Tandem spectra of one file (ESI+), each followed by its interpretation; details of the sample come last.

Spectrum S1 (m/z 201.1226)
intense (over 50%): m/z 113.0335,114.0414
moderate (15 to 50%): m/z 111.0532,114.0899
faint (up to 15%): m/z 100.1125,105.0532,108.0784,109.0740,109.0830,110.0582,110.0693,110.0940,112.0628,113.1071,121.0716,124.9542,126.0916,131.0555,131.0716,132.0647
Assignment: Low-mass fragments fit 113.1071 C6H13N2+, 113.0335 C4H5N2O2+, 100.1125 C6H14N+. Ranked ion formulas (unconfirmed): C9H17N2O3+ (70% of fragment height). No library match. It comes off at 284 s.

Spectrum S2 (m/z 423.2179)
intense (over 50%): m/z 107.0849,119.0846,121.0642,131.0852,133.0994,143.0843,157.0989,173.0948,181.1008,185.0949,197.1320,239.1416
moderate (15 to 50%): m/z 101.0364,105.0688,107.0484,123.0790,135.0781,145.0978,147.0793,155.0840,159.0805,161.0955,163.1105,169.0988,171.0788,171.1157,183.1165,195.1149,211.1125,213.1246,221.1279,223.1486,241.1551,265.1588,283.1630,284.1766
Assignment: Likely Fludrocortisone acetate, CC(=O)OCC(=O)C1(O)CCC2C3CCC4=CC(=O)CCC4(C)C3(F)C(O)CC21C or a close isomer (C23H31FO6, [M+H]+). Class: Steroids and steroid derivatives. It comes off at 714 s.
Peak assignments: 105.0688: C8H9+ | 107.0484: C7H7O+ | 119.0846: C9H11+ | 123.0790: C8H11O+ | 133.0994: C10H13+ | 143.0843: C11H11+ | 147.0793: C10H11O+ | 155.0840: C12H11+ | 163.1105: C11H15O+ | 171.0788: C12H11O+ | 171.1157: C13H15+ | 173.0948: C12H13O+ | 195.1149: C15H15+ | 265.1588: C16H22FO2+
Structure candidates for C23H31FO6 [M+H]+, most likely first: CC12CCC(=O)C=C1CCC1C3CCC4(OCOC45COCO5)C3(C)CC(O)C12F (8%) | Fludrocortisone acetate, CC(=O)OCC(=O)C1(O)CCC2C3CCC4=CC(=O)CCC4(C)C3(F)C(O)CC21C (5%) | CC1(C)OC2CC3C4CCC5=CC(=O)CCC5(C)C4(F)C(O)CC3(C)C2(C(=O)O)O1 (4%) | CC(=O)OC1(C(=O)CO)CCC2C3CCC4=CC(=O)CCC4(C)C3(F)C(O)CC21C (3%) | other (80%)

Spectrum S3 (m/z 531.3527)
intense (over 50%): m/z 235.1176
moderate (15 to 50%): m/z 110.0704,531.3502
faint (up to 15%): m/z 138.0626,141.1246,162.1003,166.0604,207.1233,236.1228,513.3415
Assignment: Ranked ion formulas (unconfirmed): C29H47N4O5+ (94% of fragment height). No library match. It comes off at 719 s.

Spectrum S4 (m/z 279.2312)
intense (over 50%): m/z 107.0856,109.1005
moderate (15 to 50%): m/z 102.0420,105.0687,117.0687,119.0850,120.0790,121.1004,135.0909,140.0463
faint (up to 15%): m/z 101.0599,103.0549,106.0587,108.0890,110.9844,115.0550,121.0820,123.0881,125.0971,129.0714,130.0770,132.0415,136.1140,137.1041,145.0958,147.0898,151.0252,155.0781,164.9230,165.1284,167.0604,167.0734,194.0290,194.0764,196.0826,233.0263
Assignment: Ranked ion formulas (unconfirmed): C18H31O2+ (45% of fragment height). Assuming C18H31O2+: main product ions: 121.1004 C9H13+, 119.0850 C9H11+, 117.0687 C9H9+, 115.0550 C9H7+, 109.1005 C8H13+, 107.0856 C8H11+, 105.0687 C8H9+, 103.0549 C8H7+, 101.0599 C5H9O2+. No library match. It comes off at 739 s.

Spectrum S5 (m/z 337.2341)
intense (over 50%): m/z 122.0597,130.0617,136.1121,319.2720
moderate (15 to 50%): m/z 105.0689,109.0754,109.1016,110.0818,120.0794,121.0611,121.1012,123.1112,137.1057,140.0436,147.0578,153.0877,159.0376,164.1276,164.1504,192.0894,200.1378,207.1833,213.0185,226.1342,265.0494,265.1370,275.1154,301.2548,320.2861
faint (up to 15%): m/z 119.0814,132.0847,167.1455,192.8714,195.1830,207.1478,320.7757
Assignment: Neutral losses: HCl to 301.2548. Low-mass fragments fit 164.1276 C7H18NO3+, 140.0436 C5H6N3O2+, 136.1121 C9H14N+, 121.1012 C9H13+, 109.1016 C8H13+, 109.0754 C6H9N2+. No confident formula. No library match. It comes off at 758 s.

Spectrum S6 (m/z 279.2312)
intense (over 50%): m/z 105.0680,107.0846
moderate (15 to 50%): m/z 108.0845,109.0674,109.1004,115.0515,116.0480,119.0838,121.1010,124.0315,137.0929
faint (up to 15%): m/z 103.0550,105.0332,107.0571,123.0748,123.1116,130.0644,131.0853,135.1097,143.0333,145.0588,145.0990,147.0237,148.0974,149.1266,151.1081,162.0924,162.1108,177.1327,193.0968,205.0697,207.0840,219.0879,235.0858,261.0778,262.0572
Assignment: Tentative composition C18H31O2+. Much of the strong signal is not assigned to this ion. It comes off at 768 s.

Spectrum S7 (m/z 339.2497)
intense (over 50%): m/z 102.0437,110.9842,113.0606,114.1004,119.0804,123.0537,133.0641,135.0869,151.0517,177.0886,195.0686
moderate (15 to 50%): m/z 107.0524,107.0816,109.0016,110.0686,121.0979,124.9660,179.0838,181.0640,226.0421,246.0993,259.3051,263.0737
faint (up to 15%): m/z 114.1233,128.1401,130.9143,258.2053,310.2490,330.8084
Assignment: Low-mass fragments fit 119.0804 C4H11N2O2+, 113.0606 C6H9O2+. No confident formula. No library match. It comes off at 896 s.

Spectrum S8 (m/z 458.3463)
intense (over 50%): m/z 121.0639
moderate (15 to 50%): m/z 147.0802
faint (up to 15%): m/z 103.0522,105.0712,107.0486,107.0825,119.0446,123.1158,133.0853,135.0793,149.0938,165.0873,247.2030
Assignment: [M+NH4]+ of C25H44O6; best candidate, uncertain: CCCCCCCCCc1ccc(OCCOCCOCCOCCOCCO)cc1. It comes off at 1070 s.
Peak assignments: 121.0639: C8H9O+ | 135.0793: C9H11O+ | 147.0802: C10H11O+ | 247.2030: C17H27O+
Structure candidates for C25H44O6 [M+NH4]+, most likely first: CCCCCCCCCc1ccc(OCCOCCOCCOCCOCCO)cc1 (62%) | other (38%)

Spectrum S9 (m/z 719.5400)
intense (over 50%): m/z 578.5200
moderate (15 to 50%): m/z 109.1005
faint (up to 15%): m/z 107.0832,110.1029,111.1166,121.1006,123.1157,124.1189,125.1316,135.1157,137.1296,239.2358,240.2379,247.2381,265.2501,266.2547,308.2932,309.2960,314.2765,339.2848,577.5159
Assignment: Neutral losses: C2H8NO4P to 578.5200. Low-mass fragments fit 121.1006 C9H13+, 111.1166 C8H15+, 109.1005 C8H13+. No confident formula. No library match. It comes off at 1101 s.

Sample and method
Study organism: Environmental
Acquired on: Agilent 6545 LC/Q-TOF
Treatment: FludrocortisoneAcetate
Medium: GAM medium
Data set: Drug metabolism by the human gut microbiome
Accession: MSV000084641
